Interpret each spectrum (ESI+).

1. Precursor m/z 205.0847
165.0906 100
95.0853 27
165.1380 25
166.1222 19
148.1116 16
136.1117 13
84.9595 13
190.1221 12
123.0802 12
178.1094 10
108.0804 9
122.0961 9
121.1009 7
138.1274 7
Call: Best ion formula, uncertain: C12H13O3+. This scan alone may not settle the call. RT = 73 s

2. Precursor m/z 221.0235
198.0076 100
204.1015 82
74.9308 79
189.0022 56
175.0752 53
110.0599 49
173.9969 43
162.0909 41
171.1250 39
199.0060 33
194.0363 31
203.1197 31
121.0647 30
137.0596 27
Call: Reads as calcium adduct ion (CaC5H12N3O2Cl+). RT = 74 s

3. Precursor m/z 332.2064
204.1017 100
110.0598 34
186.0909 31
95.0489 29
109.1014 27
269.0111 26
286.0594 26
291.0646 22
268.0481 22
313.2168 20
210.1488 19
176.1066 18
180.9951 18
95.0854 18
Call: Ion formula C16H30NO6+; adduct and structure open. This scan alone may not settle the call. Some main peaks are unassigned, so the spectrum may be mixed. RT = 75 s

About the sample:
Source: Alternaria
Mass spectrometer: Q Exactive
This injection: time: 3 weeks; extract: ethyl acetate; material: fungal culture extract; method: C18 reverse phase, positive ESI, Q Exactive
Project: Chemical and Genetic Fungal Diversity
